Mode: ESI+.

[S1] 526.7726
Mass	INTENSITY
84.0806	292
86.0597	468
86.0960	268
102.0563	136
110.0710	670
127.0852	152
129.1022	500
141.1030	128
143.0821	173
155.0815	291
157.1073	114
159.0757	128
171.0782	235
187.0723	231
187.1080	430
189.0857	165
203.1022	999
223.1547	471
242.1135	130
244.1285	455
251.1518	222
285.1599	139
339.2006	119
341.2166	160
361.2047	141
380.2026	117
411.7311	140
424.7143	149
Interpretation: Small ions: 159.0757 C6H11N2O3+, 141.1030 C7H13N2O+, 110.0710 C5H8N3+, 86.0960 C5H12N+, 86.0597 C4H8NO+, 84.0806 C5H10N+. Observed at 135 s.

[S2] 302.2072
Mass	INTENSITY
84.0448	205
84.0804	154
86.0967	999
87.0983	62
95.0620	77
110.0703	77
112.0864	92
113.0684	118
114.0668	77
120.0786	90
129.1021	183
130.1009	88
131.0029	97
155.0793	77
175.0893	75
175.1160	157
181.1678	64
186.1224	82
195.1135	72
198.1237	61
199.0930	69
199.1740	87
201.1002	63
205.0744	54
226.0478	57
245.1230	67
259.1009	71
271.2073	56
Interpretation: Ion C14H28N3O4+, likely [M+H]+ of C14H27N3O4; structure open. Observed at 132 s.
Annotated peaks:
  84.0448 = C4H6NO+
  84.0804 = C5H10N+
  86.0967 = C5H12N+
  110.0703 = C5H8N3+ (C9H20O4 lost)
  112.0864 = C5H10N3+ (C9H18O4 lost)
  114.0668 = C4H8N3O+ (C10H20O3 lost)
  129.1021 = C6H13N2O+ (C8H15NO3 lost)
  198.1237 = C9H16N3O2+ (C5H12O2 lost)

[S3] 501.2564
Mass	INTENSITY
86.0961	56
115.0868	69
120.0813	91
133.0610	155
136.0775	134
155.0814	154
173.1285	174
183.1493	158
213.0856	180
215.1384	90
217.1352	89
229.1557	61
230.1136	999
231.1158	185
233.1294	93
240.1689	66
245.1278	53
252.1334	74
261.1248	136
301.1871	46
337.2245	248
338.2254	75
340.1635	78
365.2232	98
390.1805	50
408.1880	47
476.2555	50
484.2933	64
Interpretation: Small ions: 120.0813 C8H10N+, 115.0868 C5H11N2O+, 86.0961 C5H12N+. Observed at 167 s.

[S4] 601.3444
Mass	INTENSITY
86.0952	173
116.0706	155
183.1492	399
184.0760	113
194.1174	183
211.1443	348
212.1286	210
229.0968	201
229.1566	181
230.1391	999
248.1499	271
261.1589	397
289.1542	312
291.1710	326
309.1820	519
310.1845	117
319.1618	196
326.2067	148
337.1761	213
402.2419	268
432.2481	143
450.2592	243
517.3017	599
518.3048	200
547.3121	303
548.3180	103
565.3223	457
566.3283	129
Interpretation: Ion C28H49N4O10+, likely [M+H]+ of C28H48N4O10; structure open. Observed at 159 s.
Annotated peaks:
  116.0706 = C5H10NO2+
  183.1492 = C10H19N2O+
  184.0760 = C12H10NO+
  194.1174 = C11H16NO2+
  211.1443 = C11H19N2O2+
  212.1286 = C11H18NO3+
  229.0968 = C13H13N2O2+
  229.1566 = C14H19N3+•
  230.1391 = C11H20NO4+
  248.1499 = C11H22NO5+
  261.1589 = C15H21N2O2+
  289.1542 = C16H21N2O3+
  291.1710 = C16H23N2O3+
  309.1820 = C16H25N2O4+
  319.1618 = C12H23N4O6+
  326.2067 = C16H28N3O4+
  337.1761 = C17H25N2O5+
  402.2419 = C24H34O5+•
  450.2592 = C23H36N3O6+ (C5H13NO4 lost)
  547.3121 = C28H43N4O7+ (3 H2O lost)
  565.3223 = C28H45N4O8+ (2 H2O lost)

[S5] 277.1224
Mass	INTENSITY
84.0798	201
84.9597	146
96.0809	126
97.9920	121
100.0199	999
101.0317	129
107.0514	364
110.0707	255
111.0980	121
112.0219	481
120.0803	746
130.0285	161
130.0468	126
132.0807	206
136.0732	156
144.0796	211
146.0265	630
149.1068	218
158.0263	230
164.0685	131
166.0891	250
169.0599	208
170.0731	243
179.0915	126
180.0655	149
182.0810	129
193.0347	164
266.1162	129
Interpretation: Small ions: 149.1068 C9H13N2+, 132.0807 C9H10N+, 120.0803 C8H10N+, 110.0707 C5H8N3+, 96.0809 C6H10N+, 84.0798 C5H10N+. Observed at 125 s.

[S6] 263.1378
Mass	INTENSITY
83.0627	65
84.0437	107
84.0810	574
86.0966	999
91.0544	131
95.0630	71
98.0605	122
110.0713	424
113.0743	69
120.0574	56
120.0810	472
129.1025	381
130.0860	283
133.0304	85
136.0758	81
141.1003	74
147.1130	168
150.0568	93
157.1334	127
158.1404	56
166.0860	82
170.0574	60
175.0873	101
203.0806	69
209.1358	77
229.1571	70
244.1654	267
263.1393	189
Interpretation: Best ion formula, uncertain: C14H19N2O3+. A better scan would help confirm this. Observed at 139 s.
Annotated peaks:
  84.0437 = C4H6NO+ (C10H13NO2 lost)
  84.0810 = C5H10N+ (C9H9NO3 lost)
  86.0966 = C5H12N+ (C9H7NO3 lost)
  91.0544 = C7H7+ (C7H12N2O3 lost)
  98.0605 = C5H8NO+ (C9H11NO2 lost)
  120.0810 = C8H10N+ (C6H9NO3 lost)
  129.1025 = C6H13N2O+ (C8H6O2 lost)
  130.0860 = C6H12NO2+ (C8H7NO lost)
  136.0758 = C8H10NO+ (C6H9NO2 lost)
  147.1130 = C6H15N2O2+ (C8H4O lost)
  166.0860 = C9H12NO2+ (C5H7NO lost)
  175.0873 = C10H11N2O+ (C4H8O2 lost)
  203.0806 = C11H11N2O2+ (C3H8O lost)
  263.1393 = C14H19N2O3+ precursor

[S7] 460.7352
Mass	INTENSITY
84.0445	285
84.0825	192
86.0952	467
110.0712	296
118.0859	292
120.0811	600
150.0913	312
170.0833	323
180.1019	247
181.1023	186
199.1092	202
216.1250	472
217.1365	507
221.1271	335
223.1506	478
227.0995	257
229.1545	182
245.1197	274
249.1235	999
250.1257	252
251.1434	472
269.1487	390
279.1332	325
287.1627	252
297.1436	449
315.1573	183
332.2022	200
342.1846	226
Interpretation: Small ions: 120.0811 C8H10N+, 118.0859 C5H12NO2+, 84.0445 C4H6NO+. Observed at 165 s.

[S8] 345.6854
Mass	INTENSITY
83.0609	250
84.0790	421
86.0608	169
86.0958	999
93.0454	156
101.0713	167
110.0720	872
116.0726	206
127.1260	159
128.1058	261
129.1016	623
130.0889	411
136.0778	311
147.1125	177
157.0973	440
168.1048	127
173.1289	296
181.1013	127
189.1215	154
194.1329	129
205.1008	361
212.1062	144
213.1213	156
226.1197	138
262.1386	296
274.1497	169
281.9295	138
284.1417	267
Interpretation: Small ions: 101.0713 C4H9N2O+, 86.0958 C5H12N+, 86.0608 C4H8NO+, 83.0609 C4H7N2+. Observed at 130 s.

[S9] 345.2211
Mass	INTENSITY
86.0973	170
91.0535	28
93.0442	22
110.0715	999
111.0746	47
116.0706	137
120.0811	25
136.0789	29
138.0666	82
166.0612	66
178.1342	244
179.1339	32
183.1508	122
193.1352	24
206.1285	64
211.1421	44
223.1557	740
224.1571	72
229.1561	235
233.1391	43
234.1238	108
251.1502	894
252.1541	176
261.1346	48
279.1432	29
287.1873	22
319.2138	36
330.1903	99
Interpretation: Probably not a sample metabolite as such: magnesium adduct ion, MgC13H34N2O5Na+. Observed at 166 s.

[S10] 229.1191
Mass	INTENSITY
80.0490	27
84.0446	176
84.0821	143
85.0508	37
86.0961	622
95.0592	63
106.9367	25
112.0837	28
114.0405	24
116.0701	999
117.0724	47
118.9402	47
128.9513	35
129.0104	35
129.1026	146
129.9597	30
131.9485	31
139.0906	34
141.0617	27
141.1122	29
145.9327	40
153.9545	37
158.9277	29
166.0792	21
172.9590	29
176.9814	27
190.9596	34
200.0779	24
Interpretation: Composition C10H17N2O4+; not identified further. Likely class: Carboxylic acids and derivatives. A better scan would help confirm this. Observed at 128 s.
Annotated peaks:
  84.0446 = C4H6NO+ (C6H11NO3 lost)
  86.0961 = C5H12N+ (C5H5NO4 lost)
  116.0701 = C5H10NO2+ (C5H7NO2 lost)
  129.1026 = C6H13N2O+ (C4H4O3 lost)

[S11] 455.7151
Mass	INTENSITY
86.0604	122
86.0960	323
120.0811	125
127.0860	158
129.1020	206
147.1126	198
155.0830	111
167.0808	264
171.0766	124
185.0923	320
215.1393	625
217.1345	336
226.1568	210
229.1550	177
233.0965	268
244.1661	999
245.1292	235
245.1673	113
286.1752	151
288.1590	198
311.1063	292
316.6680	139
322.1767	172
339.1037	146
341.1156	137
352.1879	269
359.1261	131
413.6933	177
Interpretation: Small ions: 147.1126 C6H15N2O2+, 120.0811 C8H10N+, 86.0960 C5H12N+, 86.0604 C4H8NO+. Observed at 146 s.

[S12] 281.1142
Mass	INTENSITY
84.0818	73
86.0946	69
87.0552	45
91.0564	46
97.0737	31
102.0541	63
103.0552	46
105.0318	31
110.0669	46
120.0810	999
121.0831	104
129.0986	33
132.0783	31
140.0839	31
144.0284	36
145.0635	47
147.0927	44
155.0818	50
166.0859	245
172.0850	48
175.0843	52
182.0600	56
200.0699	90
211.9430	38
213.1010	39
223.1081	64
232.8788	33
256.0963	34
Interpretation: Ion C13H17N2O5+, likely [M+H]+ of C13H16N2O5; structure open. Likely class: Carboxylic acids and derivatives. Observed at 122 s.
Structure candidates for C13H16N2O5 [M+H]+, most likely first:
  Asp-Phe, NC(CC(=O)O)C(=O)NC(Cc1ccccc1)C(=O)O: 0.30
  H-phe-asp-oh, NC(Cc1ccccc1)C(=O)NC(CC(=O)O)C(=O)O: 0.19
  beta-aspartyl-phenylalanine, NC(CC(=O)NC(Cc1ccccc1)C(=O)O)C(=O)O: 0.05
  O=C(O)NCCC(=O)NC(Cc1ccccc1)C(=O)O (in silico): 0.03
  something else: 0.43
Annotated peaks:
  87.0552 = C3H7N2O+ (C10H10O4 lost)
  102.0541 = C4H8NO2+ (C9H9NO3 lost)
  103.0552 = C8H7+ (C5H10N2O5 lost)
  120.0810 = C8H10N+ (C5H7NO5 lost)
  155.0818 = C7H11N2O2+ (C6H6O3 lost)
  166.0859 = C9H12NO2+ (C4H5NO3 lost)
  182.0600 = C12H8NO+ (CH9NO4 lost)
  200.0699 = C12H10NO2+ (CH7NO3 lost)
  223.1081 = C11H15N2O3+ (C2H2O2 lost)

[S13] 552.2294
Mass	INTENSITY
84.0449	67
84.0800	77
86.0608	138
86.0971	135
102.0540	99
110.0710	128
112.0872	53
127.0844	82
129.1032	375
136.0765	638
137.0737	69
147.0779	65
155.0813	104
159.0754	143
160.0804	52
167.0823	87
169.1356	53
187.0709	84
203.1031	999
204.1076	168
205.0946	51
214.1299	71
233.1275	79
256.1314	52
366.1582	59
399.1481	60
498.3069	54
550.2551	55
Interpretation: [M+H]+ of C24H33N5O10; a weak lead is CC(NC(=O)C(N)CC(=O)O)C(=O)NC(Cc1ccc(O)cc1)C(=O)N1CCCC1C(=O)NC(CO)C(=O)O or something close to it. Likely class: Polypeptides. Observed at 133 s.
Structure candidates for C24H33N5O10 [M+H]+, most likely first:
  CC(NC(=O)C(N)CC(=O)O)C(=O)NC(Cc1ccc(O)cc1)C(=O)N1CCCC1C(=O)NC(CO)C(=O)O: 0.07
  NCC(=O)NC(CCC(=O)O)C(=O)NC(Cc1ccc(O)cc1)C(=O)N1CCCC1C(=O)NC(CO)C(=O)O (in silico): 0.03
  something else: 0.90
Annotated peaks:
  84.0449 = C4H6NO+
  84.0800 = C5H10N+
  86.0608 = C4H8NO+
  86.0971 = C5H12N+
  110.0710 = C5H8N3+
  112.0872 = C5H10N3+
  136.0765 = C8H10NO+
  155.0813 = C7H11N2O2+
  167.0823 = C8H11N2O2+
  187.0709 = C7H11N2O4+
  203.1031 = C8H15N2O4+
  214.1299 = C8H16N5O2+
  233.1275 = C13H17N2O2+

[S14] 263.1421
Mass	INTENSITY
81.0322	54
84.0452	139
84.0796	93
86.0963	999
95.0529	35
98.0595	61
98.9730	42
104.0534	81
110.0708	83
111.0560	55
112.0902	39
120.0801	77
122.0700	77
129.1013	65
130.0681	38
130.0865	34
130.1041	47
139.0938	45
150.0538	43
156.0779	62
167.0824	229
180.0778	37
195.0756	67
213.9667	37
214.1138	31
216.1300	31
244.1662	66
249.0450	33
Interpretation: [M+H]+ of C11H22N2O3S; a weak lead is H-Ile-Met-OH, CCC(C)C(N)C(=O)NC(CCSC)C(=O)O or something close to it. Likely class: Carboxylic acids and derivatives. Observed at 129 s.
Structure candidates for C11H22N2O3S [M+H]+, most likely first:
  Leu-met, CSCCC(NC(=O)C(N)CC(C)C)C(=O)O: 0.17
  H-Ile-Met-OH, CCC(C)C(N)C(=O)NC(CCSC)C(=O)O: 0.06
  something else: 0.77
Annotated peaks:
  84.0452 = C4H6NO+ (C7H17NO2S lost)
  86.0963 = C5H12N+ (C6H11NO3S lost)
  98.0595 = C5H8NO+ (C6H15NO2S lost)
  104.0534 = C4H10NS+ (C7H13NO3 lost)
  111.0560 = C5H7N2O+ (C6H16O2S lost)
  120.0801 = C8H10N+ (C3H13NO3S lost)
  129.1013 = C6H13N2O+ (C5H10O2S lost)
  167.0824 = C8H11N2O2+ (C3H12OS lost)

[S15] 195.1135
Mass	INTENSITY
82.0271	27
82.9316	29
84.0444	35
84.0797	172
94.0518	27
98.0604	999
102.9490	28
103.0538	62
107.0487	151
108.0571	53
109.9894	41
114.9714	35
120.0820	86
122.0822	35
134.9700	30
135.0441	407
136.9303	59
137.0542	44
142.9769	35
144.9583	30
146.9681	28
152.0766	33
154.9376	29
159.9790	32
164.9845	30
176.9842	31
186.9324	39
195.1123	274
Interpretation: Composition C10H15N2O2+; not identified further. A better scan would help confirm this. Observed at 127 s.
Annotated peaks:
  98.0604 = C5H8NO+ (C5H7NO lost)
  103.0538 = C8H7+ (C2H8N2O2 lost)
  107.0487 = C7H7O+ (C3H8N2O lost)
  135.0441 = C8H7O2+ (C2H8N2 lost)
  195.1123 = C10H15N2O2+ precursor

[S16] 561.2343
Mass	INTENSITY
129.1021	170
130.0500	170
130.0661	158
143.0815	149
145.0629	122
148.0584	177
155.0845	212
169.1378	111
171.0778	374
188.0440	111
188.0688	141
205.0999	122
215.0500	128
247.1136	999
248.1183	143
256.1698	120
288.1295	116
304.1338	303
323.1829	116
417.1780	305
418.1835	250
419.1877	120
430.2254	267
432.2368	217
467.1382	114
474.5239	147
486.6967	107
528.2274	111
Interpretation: Best ion formula, uncertain: C23H38N4O10P+. A better scan would help confirm this. Observed at 123 s.
Annotated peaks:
  129.1021 = C6H13N2O+
  130.0500 = C5H8NO3+
  130.0661 = C9H8N+
  143.0815 = C6H11N2O2+
  155.0845 = C12H11+
  171.0778 = C5H16O4P+
  188.0688 = C4H15NO5P+
  256.1698 = C17H22NO+

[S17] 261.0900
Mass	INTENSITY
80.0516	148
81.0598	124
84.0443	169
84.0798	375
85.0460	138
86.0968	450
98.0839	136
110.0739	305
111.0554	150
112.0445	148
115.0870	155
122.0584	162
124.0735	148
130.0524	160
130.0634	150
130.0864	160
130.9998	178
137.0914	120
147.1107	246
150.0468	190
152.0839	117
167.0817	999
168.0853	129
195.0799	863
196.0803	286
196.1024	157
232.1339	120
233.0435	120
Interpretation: [M+H]+ of C10H16N2O4S; a weak lead is PyroGlu-Met, CSCCC(NC(=O)C1CCC(=O)N1)C(=O)O or something close to it. A better scan would help confirm this. Observed at 126 s.
Structure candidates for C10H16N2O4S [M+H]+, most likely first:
  PyroGlu-Met, CSCCC(NC(=O)C1CCC(=O)N1)C(=O)O: 0.11
  something else: 0.89
Annotated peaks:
  84.0443 = C4H6NO+ (C6H11NO3S lost)
  84.0798 = C5H10N+ (C5H7NO4S lost)
  86.0968 = C5H12N+ (C5H5NO4S lost)
  111.0554 = C5H7N2O+ (C5H10O3S lost)
  115.0870 = C5H11N2O+ (C5H6O3S lost)
  130.0524 = C8H6N2+•
  130.0864 = C6H12NO2+ (C4H5NO2S lost)
  137.0914 = C4H13N2O3+ (C6H4OS lost)
  152.0839 = C9H12O2+•
  167.0817 = C8H11N2O2+ (C2H6O2S lost)
  195.0799 = C6H15N2O3S+ (C4H2O lost)

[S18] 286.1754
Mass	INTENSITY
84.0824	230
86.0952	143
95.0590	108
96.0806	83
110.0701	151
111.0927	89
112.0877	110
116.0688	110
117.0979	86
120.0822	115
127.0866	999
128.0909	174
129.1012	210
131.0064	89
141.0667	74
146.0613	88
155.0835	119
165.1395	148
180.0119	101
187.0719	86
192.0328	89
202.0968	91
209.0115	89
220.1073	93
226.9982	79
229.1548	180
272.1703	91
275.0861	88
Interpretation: Ion C13H24N3O4+, likely [M+H]+ of C13H23N3O4; structure open. Observed at 125 s.
Structure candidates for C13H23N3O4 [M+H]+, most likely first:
  Gly-Pro-Ile, CCC(C)C(NC(=O)C1CCCN1C(=O)CN)C(=O)O: 0.10
  Gly-Pro-Leu, CC(C)CC(NC(=O)C1CCCN1C(=O)CN)C(=O)O: 0.06
  something else: 0.84
Annotated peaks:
  96.0806 = C6H10N+ (C7H14N2O4 lost)
  112.0877 = C5H10N3+ (C8H14O4 lost)
  127.0866 = C6H11N2O+ (C7H13NO3 lost)
  129.1012 = C6H13N2O+ (C7H11NO3 lost)
  141.0667 = C6H9N2O2+ (C7H15NO2 lost)
  165.1395 = C10H17N2+ (C3H7NO4 lost)
  187.0719 = C7H11N2O4+ (C6H13N lost)
  202.0968 = C11H12N3O+ (C2H12O3 lost)
  220.1073 = C11H14N3O2+ (C2H10O2 lost)
  229.1548 = C11H21N2O3+ (C2H3NO lost)

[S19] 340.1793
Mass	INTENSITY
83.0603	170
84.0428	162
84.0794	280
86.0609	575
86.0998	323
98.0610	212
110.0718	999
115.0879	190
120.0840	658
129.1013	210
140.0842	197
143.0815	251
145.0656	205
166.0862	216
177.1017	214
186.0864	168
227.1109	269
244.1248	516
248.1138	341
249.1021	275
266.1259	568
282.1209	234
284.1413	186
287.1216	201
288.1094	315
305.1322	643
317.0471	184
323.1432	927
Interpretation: Best ion formula, uncertain: C18H22N5O2+. A better scan would help confirm this. Some main peaks are unassigned, so the spectrum may be mixed. Observed at 129 s.

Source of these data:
Sample origin: Parvimonas micra
MS platform: maXis
Study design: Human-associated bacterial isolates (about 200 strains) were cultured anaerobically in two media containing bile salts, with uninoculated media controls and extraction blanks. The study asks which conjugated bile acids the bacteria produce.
Run details: method: polar C18 reverse phase, positive ESI, maXis Q-ToF; medium: reinforced clostridial medium with bile salts; material: bacterial culture; extract: methanol; strain: Parvimonas micra CC57A; time: 72 h anaerobic incubation
Dataset: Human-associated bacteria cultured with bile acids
